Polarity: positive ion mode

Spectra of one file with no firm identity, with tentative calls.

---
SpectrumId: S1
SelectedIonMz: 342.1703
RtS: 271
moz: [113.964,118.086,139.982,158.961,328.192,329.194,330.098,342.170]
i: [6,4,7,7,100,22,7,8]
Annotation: Composition C20H24NO4+; not identified further. A better scan would help confirm this. Some main peaks are unassigned, so the spectrum may be mixed.

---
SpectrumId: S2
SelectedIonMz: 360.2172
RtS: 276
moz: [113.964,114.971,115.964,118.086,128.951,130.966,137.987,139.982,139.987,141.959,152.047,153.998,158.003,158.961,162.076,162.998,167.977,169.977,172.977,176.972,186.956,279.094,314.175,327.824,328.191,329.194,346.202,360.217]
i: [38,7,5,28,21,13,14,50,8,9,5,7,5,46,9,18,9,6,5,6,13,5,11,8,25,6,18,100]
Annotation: Ion formula probably C21H30NO4+. Some main peaks are unassigned, so the spectrum may be mixed.

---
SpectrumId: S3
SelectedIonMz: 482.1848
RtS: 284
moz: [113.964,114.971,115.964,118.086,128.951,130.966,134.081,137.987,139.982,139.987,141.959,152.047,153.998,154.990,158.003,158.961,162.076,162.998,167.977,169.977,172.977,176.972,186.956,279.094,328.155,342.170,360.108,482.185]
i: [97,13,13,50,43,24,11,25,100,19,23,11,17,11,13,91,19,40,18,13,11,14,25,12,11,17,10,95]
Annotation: By mass alone: 162.076 C6H12NO4+, 134.081 C5H12NO3+, 118.086 C5H12NO2+. No formula scored well. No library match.

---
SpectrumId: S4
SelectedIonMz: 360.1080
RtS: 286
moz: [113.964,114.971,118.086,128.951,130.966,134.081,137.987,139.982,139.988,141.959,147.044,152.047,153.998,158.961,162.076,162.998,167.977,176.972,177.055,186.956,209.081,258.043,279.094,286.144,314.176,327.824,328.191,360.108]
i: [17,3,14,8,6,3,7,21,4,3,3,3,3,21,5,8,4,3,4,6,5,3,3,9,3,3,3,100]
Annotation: Ion formula probably C18H18NO7+. A better scan would help confirm this.

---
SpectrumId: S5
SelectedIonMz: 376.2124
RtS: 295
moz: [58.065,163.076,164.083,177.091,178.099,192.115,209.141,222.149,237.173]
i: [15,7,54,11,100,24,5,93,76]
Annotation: Ion formula probably C21H30NO5+. Estimated probability 0.51.
Annotated peaks: 58.065 C3H8N+; 163.076 C10H11O2+; 164.083 C10H12O2+•; 177.091 C11H13O2+ (loss of C10H17NO3); 178.099 C11H14O2+•; 192.115 C12H16O2+•; 222.149 C13H20NO2+ (loss of C8H10O3); 237.173 C14H23NO2+•

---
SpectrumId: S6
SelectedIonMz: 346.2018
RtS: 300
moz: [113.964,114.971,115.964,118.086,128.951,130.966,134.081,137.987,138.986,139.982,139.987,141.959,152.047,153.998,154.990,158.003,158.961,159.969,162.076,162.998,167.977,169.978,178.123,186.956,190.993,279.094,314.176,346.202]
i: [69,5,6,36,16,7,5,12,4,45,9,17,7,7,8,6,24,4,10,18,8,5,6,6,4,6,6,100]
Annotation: Ion formula probably C20H28NO4+. Some main peaks are unassigned, so the spectrum may be mixed.

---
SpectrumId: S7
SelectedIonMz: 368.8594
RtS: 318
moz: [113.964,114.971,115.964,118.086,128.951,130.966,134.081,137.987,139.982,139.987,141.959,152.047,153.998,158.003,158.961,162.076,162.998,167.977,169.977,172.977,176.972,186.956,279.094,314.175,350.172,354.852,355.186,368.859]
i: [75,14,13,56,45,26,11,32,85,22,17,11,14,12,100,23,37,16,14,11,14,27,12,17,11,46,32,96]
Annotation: Likely inorganic or metal-containing ion. Estimated probability 0.65.

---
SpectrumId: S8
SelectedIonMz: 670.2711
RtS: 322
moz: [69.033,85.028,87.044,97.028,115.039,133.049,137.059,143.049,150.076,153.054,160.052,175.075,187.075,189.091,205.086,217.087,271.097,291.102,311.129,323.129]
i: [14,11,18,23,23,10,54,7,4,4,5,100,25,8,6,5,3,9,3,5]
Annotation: Tentatively COc1cc(C2OCC3C(c4ccc(OC5OC(COC6OCC(O)(CO)C6O)C(O)C(O)C5O)c(OC)c4)OCC23)ccc1O or a related isomer (C31H40O15, [M+NH4]+). Class: Lignan glycosides. Estimated probability 0.52.
Annotated peaks: 69.033 C4H5O+; 85.028 C4H5O2+; 87.044 C4H7O2+; 97.028 C5H5O2+; 115.039 C5H7O3+; 133.049 C5H9O4+; 137.059 C8H9O2+; 143.049 C10H7O+; 150.076 C5H12NO4+; 175.075 C11H11O2+; 187.075 C12H11O2+; 189.091 C12H13O2+; 205.086 C12H13O3+
Chance of each structure for C31H40O15 [M+NH4]+: COc1cc(C2OCC3C(c4ccc(OC5OCC(O)(CO)C5O)c(OC)c4)OCC23)ccc1OC1OC(CO)C(O)C(O)C1O (24%); COc1cc(C2OCC3C(c4ccc(OC5OC(COC6OCC(O)(CO)C6O)C(O)C(O)C5O)c(OC)c4)OCC23)ccc1O (6%); COc1cc(C2OCC3C(c4ccc(OC5OC(CO)C(O)C(O)C5OC5OCC(O)(CO)C5O)c(OC)c4)OCC23)ccc1O (5%); other (65%)

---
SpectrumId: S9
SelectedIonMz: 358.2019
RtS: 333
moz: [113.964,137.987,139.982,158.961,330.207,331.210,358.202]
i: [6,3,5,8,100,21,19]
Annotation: Ion formula probably C21H28NO4+. Estimated probability 0.76.
Annotated peaks: 330.207 C20H28NO3+ (loss of CO); 358.202 precursor

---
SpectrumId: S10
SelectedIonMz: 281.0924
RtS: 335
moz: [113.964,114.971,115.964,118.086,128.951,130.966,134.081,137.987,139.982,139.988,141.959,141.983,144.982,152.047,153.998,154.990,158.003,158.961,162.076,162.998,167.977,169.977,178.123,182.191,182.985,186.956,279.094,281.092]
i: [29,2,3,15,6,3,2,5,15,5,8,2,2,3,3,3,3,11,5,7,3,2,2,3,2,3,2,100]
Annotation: Composition C16H13N2O3+; not identified further. A better scan would help confirm this.

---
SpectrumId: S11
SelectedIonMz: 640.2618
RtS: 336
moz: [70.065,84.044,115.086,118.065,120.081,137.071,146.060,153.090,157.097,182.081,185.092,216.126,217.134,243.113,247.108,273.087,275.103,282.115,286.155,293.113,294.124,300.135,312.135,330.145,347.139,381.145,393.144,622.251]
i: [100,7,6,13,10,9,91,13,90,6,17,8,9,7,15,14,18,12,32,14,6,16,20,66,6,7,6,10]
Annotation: By mass alone: 157.097 C7H13N2O2+, 137.071 C7H9N2O+, 120.081 C8H10N+, 118.065 C8H8N+, 115.086 C5H11N2O+, 84.044 C4H6NO+, 70.065 C4H8N+. Possible markers: 70.065 (proline immonium). No formula scored well. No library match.

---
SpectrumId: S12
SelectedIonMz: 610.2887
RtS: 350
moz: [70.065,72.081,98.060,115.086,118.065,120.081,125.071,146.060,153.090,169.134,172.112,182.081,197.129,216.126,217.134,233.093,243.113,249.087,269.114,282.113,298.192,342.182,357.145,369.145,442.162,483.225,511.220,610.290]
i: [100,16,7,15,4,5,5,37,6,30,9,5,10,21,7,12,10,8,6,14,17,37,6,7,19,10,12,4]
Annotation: Ion C31H40N5O8+, likely [M+H]+ of C31H39N5O8; structure open. Estimated probability 0.79.
Annotated peaks: 70.065 C4H8N+; 72.081 C4H10N+; 98.060 C5H8NO+; 115.086 C5H11N2O+; 118.065 C8H8N+; 120.081 C8H10N+; 125.071 C6H9N2O+; 146.060 C9H8NO+; 169.134 C9H17N2O+; 172.112 C12H14N+; 182.081 C9H12NO3+; 197.129 C10H17N2O2+; 216.126 C13H16N2O+•; 217.134 C13H17N2O+; 243.113 C14H15N2O2+; 249.087 C12H13N2O4+; 298.192 C20H26O2+•; 342.182 C21H26O4+•; 442.162 C24H26O8+•; 610.290 precursor
Chance of each structure for C31H39N5O8 [M+H]+: CC(C)C(N)C(=O)N1CCCC1C(=O)NC1C(=O)NC(CO)C(=O)NC(C(=O)O)Cc2ccc(cc2)OC1c1ccccc1 (in silico) (11%); other (89%)

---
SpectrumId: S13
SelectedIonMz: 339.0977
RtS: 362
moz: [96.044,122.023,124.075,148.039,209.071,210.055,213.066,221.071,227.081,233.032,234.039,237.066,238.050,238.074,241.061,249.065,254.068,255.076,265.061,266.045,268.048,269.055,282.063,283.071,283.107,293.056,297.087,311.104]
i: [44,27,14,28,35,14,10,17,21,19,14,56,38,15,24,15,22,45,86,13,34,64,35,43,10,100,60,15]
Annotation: Ion C18H15N2O5+, likely [M+H]+ of C18H14N2O5; structure open. Estimated probability 0.72.
Annotated peaks: 96.044 C5H6NO+; 122.023 C6H4NO2+; 148.039 C8H6NO2+ (loss of C10H9NO3); 209.071 C13H9N2O+ (loss of C5H6O4); 210.055 C13H8NO2+ (loss of C5H7NO3); 213.066 C12H9N2O2+ (loss of C6H6O3); 221.071 C14H9N2O+ (loss of C4H6O4); 227.081 C13H11N2O2+ (loss of C5H4O3); 233.032 C11H7NO5+•; 234.039 C11H8NO5+ (loss of C7H7N); 237.066 C14H9N2O2+ (loss of C4H6O3); 238.050 C14H8NO3+ (loss of C4H7NO2); 238.074 C14H10N2O2+•; 241.061 C13H9N2O3+ (loss of C5H6O2); 249.065 C15H9N2O2+ (loss of C3H6O3); 254.068 C14H10N2O3+•; 255.076 C14H11N2O3+ (loss of C4H4O2); 265.061 C15H9N2O3+ (loss of C3H6O2); 266.045 C15H8NO4+ (loss of C3H7NO); 268.048 C14H8N2O4+•; 269.055 C14H9N2O4+ (loss of C4H6O); 282.063 C15H10N2O4+•; 283.071 C15H11N2O4+ (loss of C3H4O); 283.107 C16H15N2O3+ (loss of C2O2); 293.056 C16H9N2O4+ (loss of C2H6O); 297.087 C16H13N2O4+ (loss of C2H2O)

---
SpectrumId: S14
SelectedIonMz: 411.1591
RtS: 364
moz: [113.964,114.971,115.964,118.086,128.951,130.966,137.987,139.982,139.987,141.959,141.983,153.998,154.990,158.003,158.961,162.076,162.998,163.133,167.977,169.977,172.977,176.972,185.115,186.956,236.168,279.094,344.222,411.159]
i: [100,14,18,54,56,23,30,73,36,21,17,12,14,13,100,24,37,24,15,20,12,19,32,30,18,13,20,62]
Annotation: By mass alone: 163.133 C8H19O3+, 162.076 C6H12NO4+, 118.086 C5H12NO2+. No formula scored well. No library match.

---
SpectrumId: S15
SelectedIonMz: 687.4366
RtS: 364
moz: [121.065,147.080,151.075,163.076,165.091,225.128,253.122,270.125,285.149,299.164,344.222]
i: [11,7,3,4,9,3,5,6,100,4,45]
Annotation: By mass alone: 165.091 C10H13O2+, 121.065 C8H9O+. No formula scored well. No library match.

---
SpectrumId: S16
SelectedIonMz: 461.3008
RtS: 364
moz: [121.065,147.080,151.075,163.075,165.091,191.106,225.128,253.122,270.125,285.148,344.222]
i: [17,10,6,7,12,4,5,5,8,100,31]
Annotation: By mass alone: 165.091 C10H13O2+, 151.075 C9H11O2+, 121.065 C8H9O+. Tentative formulas, best first: C26H41N2O5+, score 0.28. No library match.

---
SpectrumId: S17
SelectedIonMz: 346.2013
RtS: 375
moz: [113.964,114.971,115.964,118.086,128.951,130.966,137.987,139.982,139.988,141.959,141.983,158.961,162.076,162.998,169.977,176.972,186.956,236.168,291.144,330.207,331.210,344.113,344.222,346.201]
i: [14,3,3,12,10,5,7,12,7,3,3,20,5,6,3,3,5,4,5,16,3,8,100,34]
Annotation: By mass alone: 162.076 C6H12NO4+, 118.086 C5H12NO2+. No formula scored well. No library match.

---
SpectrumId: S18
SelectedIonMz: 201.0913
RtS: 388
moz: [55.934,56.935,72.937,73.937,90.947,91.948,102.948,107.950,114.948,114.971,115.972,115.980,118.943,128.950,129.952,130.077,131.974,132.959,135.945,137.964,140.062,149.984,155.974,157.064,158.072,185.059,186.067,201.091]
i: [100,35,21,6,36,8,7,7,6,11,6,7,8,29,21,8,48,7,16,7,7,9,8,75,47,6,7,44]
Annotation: Composition C13H13O2+; not identified further. A better scan would help confirm this. Some main peaks are unassigned, so the spectrum may be mixed.

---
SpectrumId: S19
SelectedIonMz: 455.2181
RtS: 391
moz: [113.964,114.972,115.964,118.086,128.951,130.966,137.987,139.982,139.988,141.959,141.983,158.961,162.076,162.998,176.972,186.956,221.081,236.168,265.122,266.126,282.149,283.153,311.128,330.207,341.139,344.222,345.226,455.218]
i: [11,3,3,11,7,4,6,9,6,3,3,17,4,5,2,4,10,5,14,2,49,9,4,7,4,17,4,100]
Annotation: Composition C25H31N2O6+; not identified further. A better scan would help confirm this.
